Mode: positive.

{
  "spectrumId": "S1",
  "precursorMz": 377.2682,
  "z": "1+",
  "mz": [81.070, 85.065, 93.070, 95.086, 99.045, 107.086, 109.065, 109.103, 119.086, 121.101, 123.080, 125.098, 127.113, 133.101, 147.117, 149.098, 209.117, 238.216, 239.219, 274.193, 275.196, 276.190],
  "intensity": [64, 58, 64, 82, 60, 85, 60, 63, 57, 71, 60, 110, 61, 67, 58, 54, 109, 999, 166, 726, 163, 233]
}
Tentative composition C23H37O4+. A better scan would help confirm this. Retention 257 s.

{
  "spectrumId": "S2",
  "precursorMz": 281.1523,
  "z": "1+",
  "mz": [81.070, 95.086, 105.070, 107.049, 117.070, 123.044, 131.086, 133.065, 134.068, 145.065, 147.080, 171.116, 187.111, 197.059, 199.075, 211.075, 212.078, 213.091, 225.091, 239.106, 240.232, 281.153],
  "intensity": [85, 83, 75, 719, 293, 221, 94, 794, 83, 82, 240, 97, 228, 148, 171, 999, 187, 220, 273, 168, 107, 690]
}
C19H21O2+; most likely C19H20O2 as [M+H]+. No structure assigned. Confidence 0.85. Retention 257 s.
Chance of each structure for C19H20O2 [M+H]+: Oc1ccc2cc1Oc1ccc(cc1)CCCC=CCC2: 46%; none of these: 54%
Peaks: 281.153 precursor; 239.106 C16H15O2+ (C3H6 lost); 225.091 C15H13O2+ (C4H8 lost); 213.091 C14H13O2+ (C5H8 lost); 211.075 C14H11O2+ (C5H10 lost); 199.075 C13H11O2+ (C6H10 lost); 197.059 C13H9O2+ (C6H12 lost); 187.111 C13H15O+ (C6H6O lost); 171.116 C13H15+; 147.080 C10H11O+; 145.065 C10H9O+; 133.065 C9H9O+; 131.086 C10H11+; 123.044 C7H7O2+; 117.070 C9H9+; 107.049 C7H7O+; 105.070 C8H9+; 95.086 C7H11+; 81.070 C6H9+

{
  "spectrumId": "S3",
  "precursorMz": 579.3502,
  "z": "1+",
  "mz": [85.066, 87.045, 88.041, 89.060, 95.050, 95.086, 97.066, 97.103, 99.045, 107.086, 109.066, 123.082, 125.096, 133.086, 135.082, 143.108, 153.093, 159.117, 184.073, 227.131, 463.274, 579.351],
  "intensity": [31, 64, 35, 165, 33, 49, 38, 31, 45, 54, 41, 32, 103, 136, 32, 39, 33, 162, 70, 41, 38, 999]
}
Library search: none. No formula scored well. By mass alone: 159.117 C12H15+, 125.096 C8H13O+, 107.086 C8H11+, 99.045 C5H7O2+, 95.086 C7H11+, 89.060 C4H9O2+, 87.045 C4H7O2+. Often a marker: 89.060 (polyethylene glycol unit); isomers are possible. Retention 257 s.

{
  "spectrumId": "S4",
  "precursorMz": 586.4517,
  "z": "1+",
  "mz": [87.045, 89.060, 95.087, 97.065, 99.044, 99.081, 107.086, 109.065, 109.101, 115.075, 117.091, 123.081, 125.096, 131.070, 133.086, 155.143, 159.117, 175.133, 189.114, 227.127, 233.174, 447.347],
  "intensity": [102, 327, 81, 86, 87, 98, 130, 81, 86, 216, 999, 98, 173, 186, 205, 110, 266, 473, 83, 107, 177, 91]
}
Tentative composition C29H64NO10+. The call may need more than this one scan. Confidence 0.66. Retention 259 s.
Peaks: 233.174 C12H25O4+; 227.127 C12H19O4+; 175.133 C9H19O3+; 159.117 C12H15+; 155.143 C10H19O+; 131.070 C6H11O3+; 125.096 C8H13O+; 123.081 C8H11O+; 117.091 C6H13O2+; 115.075 C6H11O2+; 109.101 C8H13+; 109.065 C7H9O+; 107.086 C8H11+; 99.081 C6H11O+; 99.044 C5H7O2+; 97.065 C6H9O+; 89.060 C4H9O2+; 87.045 C4H7O2+

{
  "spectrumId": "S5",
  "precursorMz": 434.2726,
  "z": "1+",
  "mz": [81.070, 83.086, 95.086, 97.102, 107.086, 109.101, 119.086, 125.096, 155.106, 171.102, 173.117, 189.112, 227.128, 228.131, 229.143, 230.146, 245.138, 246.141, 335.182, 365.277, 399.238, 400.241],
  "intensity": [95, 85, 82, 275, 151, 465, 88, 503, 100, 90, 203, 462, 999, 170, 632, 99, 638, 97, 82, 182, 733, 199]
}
C21H40NO8+; most likely C21H36O8 as [M+NH4]+. No structure assigned. Confidence 0.99. Retention 259 s.
Peaks: 399.238 C21H35O7+ (H2O + NH3 lost); 245.138 C12H21O5+; 229.143 C12H21O4+; 227.128 C12H19O4+; 189.112 C9H17O4+; 173.117 C9H17O3+; 171.102 C9H15O3+; 155.106 C9H15O2+; 125.096 C8H13O+; 119.086 C9H11+; 109.101 C8H13+; 107.086 C8H11+; 97.102 C7H13+; 95.086 C7H11+; 83.086 C6H11+; 81.070 C6H9+

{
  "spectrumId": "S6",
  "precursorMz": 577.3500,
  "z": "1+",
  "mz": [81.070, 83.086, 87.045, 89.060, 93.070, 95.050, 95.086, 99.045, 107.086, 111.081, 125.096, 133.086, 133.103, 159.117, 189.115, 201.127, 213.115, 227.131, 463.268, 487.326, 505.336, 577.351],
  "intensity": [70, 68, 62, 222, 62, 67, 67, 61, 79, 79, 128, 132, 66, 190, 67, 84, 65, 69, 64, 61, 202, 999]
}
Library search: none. No formula scored well. By mass alone: 159.117 C12H15+, 111.081 C7H11O+, 107.086 C8H11+, 95.086 C7H11+, 95.050 C6H7O+, 93.070 C7H9+, 89.060 C4H9O2+, 87.045 C4H7O2+, 83.086 C6H11+, 81.070 C6H9+. Often a marker: 89.060 (polyethylene glycol unit); isomers are possible. Retention 259 s.

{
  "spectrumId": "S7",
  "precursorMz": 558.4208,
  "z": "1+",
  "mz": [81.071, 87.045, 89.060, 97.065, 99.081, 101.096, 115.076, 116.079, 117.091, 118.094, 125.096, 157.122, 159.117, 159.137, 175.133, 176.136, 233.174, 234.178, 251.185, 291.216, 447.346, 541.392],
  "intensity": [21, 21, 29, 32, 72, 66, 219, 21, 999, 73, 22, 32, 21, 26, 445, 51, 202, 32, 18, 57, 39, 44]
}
[M+NH4]+ of C27H56O10; best candidate, uncertain: PPG (9), CC(O)COC(C)COC(C)COC(C)COC(C)COC(C)COC(C)COC(C)COC(C)CO. Confidence 0.66. Retention 260 s.
Chance of each structure for C27H56O10 [M+NH4]+: PPG (9), CC(O)COC(C)COC(C)COC(C)COC(C)COC(C)COC(C)COC(C)COC(C)CO: 66%; none of these: 34%
Peaks: 541.392 C27H57O10+ (NH3 lost); 291.216 C15H31O5+; 233.174 C12H25O4+; 175.133 C9H19O3+; 117.091 C6H13O2+; 115.076 C6H11O2+; 101.096 C6H13O+; 99.081 C6H11O+

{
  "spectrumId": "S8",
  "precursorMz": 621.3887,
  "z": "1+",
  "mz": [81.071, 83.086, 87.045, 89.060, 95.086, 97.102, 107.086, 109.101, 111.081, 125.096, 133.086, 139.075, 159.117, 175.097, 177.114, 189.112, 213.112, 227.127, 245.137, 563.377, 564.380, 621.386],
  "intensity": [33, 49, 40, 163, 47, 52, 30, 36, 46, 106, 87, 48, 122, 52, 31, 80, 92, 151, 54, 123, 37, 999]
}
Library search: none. No formula scored well. By mass alone: 159.117 C12H15+, 125.096 C8H13O+, 111.081 C7H11O+, 109.101 C8H13+, 107.086 C8H11+, 97.102 C7H13+, 95.086 C7H11+, 89.060 C4H9O2+, 87.045 C4H7O2+, 83.086 C6H11+, 81.071 C6H9+. Often a marker: 89.060 (polyethylene glycol unit); isomers are possible. Retention 261 s.

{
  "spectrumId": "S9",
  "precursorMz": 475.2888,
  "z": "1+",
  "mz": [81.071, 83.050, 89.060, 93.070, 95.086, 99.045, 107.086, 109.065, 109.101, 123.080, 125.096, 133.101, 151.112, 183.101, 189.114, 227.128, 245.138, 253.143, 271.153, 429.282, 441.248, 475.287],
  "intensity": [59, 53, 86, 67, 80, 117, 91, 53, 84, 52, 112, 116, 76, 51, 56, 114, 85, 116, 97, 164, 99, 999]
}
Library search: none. No formula scored well. By mass alone: 151.112 C10H15O+, 125.096 C8H13O+, 123.080 C8H11O+, 109.101 C8H13+, 109.065 C7H9O+, 107.086 C8H11+, 99.045 C5H7O2+, 95.086 C7H11+, 93.070 C7H9+, 89.060 C4H9O2+, 83.050 C5H7O+, 81.071 C6H9+. Often a marker: 89.060 (polyethylene glycol unit); isomers are possible. Retention 261 s.

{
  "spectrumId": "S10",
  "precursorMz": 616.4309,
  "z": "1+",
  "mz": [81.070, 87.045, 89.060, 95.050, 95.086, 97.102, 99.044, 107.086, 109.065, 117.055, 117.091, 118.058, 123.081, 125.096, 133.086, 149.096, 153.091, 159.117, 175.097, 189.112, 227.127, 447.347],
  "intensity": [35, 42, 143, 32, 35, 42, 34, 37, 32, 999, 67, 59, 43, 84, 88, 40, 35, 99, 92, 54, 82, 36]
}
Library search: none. Ranked ion formulas (unconfirmed): C35H58N3O6+, score 0.19. By mass alone: 159.117 C12H15+, 125.096 C8H13O+, 117.091 C6H13O2+, 117.055 C5H9O3+, 89.060 C4H9O2+. Retention 261 s.

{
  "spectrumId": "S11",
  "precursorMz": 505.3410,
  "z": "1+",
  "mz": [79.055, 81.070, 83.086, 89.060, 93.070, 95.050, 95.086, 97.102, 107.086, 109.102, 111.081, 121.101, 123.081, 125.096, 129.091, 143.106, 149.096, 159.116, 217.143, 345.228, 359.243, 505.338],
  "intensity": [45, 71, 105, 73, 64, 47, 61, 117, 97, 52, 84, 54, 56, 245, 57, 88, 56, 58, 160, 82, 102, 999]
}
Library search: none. No formula scored well. By mass alone: 159.116 C12H15+, 125.096 C8H13O+, 123.081 C8H11O+, 121.101 C9H13+, 111.081 C7H11O+, 109.102 C8H13+, 107.086 C8H11+, 97.102 C7H13+, 95.086 C7H11+, 95.050 C6H7O+, 93.070 C7H9+, 89.060 C4H9O2+, 83.086 C6H11+, 81.070 C6H9+, 79.055 C6H7+. Often a marker: 89.060 (polyethylene glycol unit); isomers are possible. Retention 261 s.

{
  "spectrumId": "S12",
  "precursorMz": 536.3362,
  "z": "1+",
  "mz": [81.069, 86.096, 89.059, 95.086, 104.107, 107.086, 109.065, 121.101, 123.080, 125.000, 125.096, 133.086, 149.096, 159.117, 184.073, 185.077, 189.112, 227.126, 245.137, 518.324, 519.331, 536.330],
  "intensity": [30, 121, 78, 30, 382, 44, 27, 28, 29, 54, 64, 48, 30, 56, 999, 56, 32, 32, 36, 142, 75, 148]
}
A weak lead: LPC 18:2;O, C26H50NO8P, [M+H]+. Confidence 0.80. Retention 262 s.
Peaks: 536.330 precursor; 518.324 C26H49NO7P+ (H2O lost); 184.073 C5H15NO4P+; 159.117 C12H15+; 125.096 C8H13O+; 125.000 C2H6O4P+; 107.086 C8H11+; 104.107 C5H14NO+; 89.059 C4H9O2+; 86.096 C5H12N+

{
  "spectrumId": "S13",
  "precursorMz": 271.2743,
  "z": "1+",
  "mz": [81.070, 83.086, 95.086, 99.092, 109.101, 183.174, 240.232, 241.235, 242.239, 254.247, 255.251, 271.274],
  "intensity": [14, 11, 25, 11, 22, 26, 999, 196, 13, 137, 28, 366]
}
[M+H]+ of C16H34N2O; a weak lead is N-[3-(methylamino)propyl]dodecanamide, CCCCCCCCCCCC(=O)NCCCNC or something close to it. Confidence 0.66. Retention 262 s.
Chance of each structure for C16H34N2O [M+H]+: N-[3-(methylamino)propyl]dodecanamide, CCCCCCCCCCCC(=O)NCCCNC: 66%; none of these: 34%
Peaks: 271.274 precursor; 254.247 C16H32NO+ (NH3 lost); 240.232 C15H30NO+ (CH5N lost)

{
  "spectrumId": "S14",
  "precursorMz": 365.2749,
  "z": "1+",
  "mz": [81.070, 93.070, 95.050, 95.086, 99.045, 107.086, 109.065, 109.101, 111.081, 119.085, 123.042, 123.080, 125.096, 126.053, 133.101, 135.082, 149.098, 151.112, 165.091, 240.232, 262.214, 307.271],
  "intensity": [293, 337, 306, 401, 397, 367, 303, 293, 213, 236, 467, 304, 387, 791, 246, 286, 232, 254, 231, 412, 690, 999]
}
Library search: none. No formula scored well. By mass alone: 125.096 C8H13O+, 123.080 C8H11O+, 119.085 C9H11+, 111.081 C7H11O+, 109.101 C8H13+, 109.065 C7H9O+, 107.086 C8H11+, 99.045 C5H7O2+, 95.086 C7H11+, 95.050 C6H7O+, 93.070 C7H9+, 81.070 C6H9+. Retention 263 s.

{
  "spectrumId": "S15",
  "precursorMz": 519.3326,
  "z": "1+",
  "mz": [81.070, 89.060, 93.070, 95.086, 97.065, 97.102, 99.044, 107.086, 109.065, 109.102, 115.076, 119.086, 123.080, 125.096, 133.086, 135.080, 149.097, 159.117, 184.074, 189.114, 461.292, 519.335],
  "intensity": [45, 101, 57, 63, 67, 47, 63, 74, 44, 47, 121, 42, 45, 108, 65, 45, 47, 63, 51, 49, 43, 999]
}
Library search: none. No formula scored well. By mass alone: 159.117 C12H15+, 149.097 C10H13O+, 135.080 C9H11O+, 125.096 C8H13O+, 119.086 C9H11+, 115.076 C6H11O2+, 109.102 C8H13+, 109.065 C7H9O+, 107.086 C8H11+, 99.044 C5H7O2+, 97.102 C7H13+, 97.065 C6H9O+, 95.086 C7H11+, 93.070 C7H9+, 89.060 C4H9O2+, 81.070 C6H9+. Often a marker: 89.060 (polyethylene glycol unit); isomers are possible. Retention 263 s.

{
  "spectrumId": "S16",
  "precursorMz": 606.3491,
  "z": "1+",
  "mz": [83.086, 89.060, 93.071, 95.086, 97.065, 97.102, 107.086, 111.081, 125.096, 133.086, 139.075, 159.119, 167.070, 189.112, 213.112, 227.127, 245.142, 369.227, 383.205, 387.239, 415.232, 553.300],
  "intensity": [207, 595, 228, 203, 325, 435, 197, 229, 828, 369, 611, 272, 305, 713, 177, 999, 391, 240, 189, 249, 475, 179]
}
Tentative composition C29H52NO12+. Confidence 0.81. Retention 264 s.
Peaks: 553.300 C29H45O10+ (2 H2O + NH3 lost); 415.232 C21H35O8+; 387.239 C20H35O7+; 383.205 C20H31O7+; 369.227 C20H33O6+; 245.142 C15H19NO2+•; 227.127 C12H19O4+; 213.112 C11H17O4+; 189.112 C9H17O4+; 167.070 C9H11O3+; 139.075 C8H11O2+; 125.096 C8H13O+; 111.081 C7H11O+; 107.086 C8H11+; 97.102 C7H13+; 97.065 C6H9O+; 95.086 C7H11+; 89.060 C4H9O2+; 83.086 C6H11+

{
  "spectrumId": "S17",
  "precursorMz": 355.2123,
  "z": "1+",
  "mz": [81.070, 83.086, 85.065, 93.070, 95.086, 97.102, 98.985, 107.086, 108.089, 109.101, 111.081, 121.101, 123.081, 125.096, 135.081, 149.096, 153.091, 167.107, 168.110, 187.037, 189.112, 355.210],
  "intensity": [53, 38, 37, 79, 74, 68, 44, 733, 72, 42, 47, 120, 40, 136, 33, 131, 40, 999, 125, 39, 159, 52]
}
C19H31O6+; most likely C19H30O6 as [M+H]+. No structure assigned. Confidence 0.87. Retention 264 s.
Peaks: 355.210 precursor; 189.112 C9H17O4+; 167.107 C10H15O2+; 153.091 C9H13O2+; 149.096 C10H13O+; 125.096 C8H13O+; 123.081 C8H11O+; 121.101 C9H13+; 111.081 C7H11O+; 109.101 C8H13+; 107.086 C8H11+; 97.102 C7H13+; 95.086 C7H11+; 93.070 C7H9+; 81.070 C6H9+

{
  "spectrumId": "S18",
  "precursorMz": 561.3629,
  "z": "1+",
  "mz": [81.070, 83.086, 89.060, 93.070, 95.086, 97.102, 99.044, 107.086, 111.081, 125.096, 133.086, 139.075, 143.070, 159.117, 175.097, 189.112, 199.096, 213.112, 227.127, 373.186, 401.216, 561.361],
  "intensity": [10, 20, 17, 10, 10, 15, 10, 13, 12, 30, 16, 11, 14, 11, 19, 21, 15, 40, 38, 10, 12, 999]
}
Tentative composition C27H54NaO10+. This ion alone may not settle the call. Confidence 0.74. Retention 265 s.
Peaks: 561.361 precursor; 401.216 C18H34NaO8+; 227.127 C12H19O4+; 213.112 C11H17O4+; 199.096 C10H15O4+; 189.112 C9H17O4+; 175.097 C8H15O4+; 159.117 C12H15+; 143.070 C7H11O3+; 139.075 C8H11O2+; 125.096 C8H13O+; 111.081 C7H11O+; 107.086 C8H11+; 99.044 C5H7O2+; 97.102 C7H13+; 95.086 C7H11+; 93.070 C7H9+; 89.060 C4H9O2+; 83.086 C6H11+; 81.070 C6H9+

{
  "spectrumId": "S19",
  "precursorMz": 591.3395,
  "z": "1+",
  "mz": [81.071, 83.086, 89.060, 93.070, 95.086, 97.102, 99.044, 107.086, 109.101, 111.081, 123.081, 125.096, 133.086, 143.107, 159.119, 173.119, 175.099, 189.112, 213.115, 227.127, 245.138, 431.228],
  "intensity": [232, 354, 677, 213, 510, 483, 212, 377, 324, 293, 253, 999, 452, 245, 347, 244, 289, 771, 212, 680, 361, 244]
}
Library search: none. Ranked ion formulas (unconfirmed): C30H47N4O8+, score 0.15. By mass alone: 143.107 C8H15O2+, 125.096 C8H13O+, 123.081 C8H11O+, 111.081 C7H11O+, 109.101 C8H13+, 107.086 C8H11+, 99.044 C5H7O2+, 97.102 C7H13+, 95.086 C7H11+, 93.070 C7H9+, 89.060 C4H9O2+, 83.086 C6H11+, 81.071 C6H9+. Often a marker: 89.060 (polyethylene glycol unit); isomers are possible. Retention 265 s.

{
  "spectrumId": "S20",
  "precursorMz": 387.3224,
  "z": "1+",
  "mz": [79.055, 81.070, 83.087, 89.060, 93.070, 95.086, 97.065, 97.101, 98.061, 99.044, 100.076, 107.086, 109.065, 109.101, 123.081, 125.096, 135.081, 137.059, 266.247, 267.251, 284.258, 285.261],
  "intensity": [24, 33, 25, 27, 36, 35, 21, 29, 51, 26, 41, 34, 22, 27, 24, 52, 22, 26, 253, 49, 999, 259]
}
C21H43N2O4+; most likely C21H42N2O4 as [M+H]+. No structure assigned. Confidence 0.80. Retention 265 s.
Chance of each structure for C21H42N2O4 [M+H]+: CCCCCCCCCCCC(O)CC(=O)NCCC[N+](C)(C)CC(=O)[O-] (in silico): 7%; C[N+](C)(CCCNC(=O)CCCCCCCCCCCCCO)CC(=O)[O-] (in silico): 3%; none of these: 90%
Peaks: 284.258 C17H34NO2+; 266.247 C17H32NO+; 125.096 C8H13O+; 100.076 C5H10NO+; 98.061 C5H8NO+

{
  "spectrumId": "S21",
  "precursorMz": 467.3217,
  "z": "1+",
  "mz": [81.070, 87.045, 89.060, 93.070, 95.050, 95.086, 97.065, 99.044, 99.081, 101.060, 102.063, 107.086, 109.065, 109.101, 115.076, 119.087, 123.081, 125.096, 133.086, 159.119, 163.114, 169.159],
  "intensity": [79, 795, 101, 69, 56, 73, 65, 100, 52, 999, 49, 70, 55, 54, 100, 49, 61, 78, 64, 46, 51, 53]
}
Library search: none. Ranked ion formulas (unconfirmed): C23H47O9+, score 0.80. If right, neutral C23H46O9, [M+H]+. Assuming C23H47O9+: fragment formulas: 169.159 C11H21O+, 125.096 C8H13O+, 123.081 C8H11O+, 115.076 C6H11O2+, 109.101 C8H13+, 109.065 C7H9O+, 107.086 C8H11+, 101.060 C5H9O2+, 99.081 C6H11O+, 99.044 C5H7O2+, 97.065 C6H9O+, 95.086 C7H11+, 95.050 C6H7O+, 93.070 C7H9+, 89.060 C4H9O2+, 87.045 C4H7O2+, 81.070 C6H9+. Retention 265 s.

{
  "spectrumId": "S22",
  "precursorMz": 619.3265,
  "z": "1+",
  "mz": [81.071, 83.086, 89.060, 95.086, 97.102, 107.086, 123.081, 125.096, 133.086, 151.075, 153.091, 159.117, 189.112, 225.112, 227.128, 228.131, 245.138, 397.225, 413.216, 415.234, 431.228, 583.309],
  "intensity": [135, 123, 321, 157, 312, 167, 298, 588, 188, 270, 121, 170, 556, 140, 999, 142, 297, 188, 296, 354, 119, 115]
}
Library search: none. Ranked ion formulas (unconfirmed): C37H47O8+, score 0.65. If right, neutral C37H46O8, [M+H]+. Assuming C37H47O8+: fragment formulas: 415.234 C21H35O8+, 413.216 C21H33O8+, 245.138 C12H21O5+, 227.128 C12H19O4+, 225.112 C12H17O4+, 189.112 C9H17O4+, 159.117 C12H15+, 153.091 C9H13O2+, 151.075 C9H11O2+, 125.096 C8H13O+, 123.081 C8H11O+, 107.086 C8H11+, 97.102 C7H13+, 95.086 C7H11+, 83.086 C6H11+, 81.071 C6H9+. Retention 266 s.

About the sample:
Source given for the study: drinking fountain
Mass spectrometer: Q Exactive
Preparation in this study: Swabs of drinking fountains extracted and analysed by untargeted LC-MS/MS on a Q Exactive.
Material: drinking fountain swab
Setting: public drinking fountain
Study: Wide MS Course Human Habitat Group 5
Keywords: Metabolomics, Meta-metabolimcs
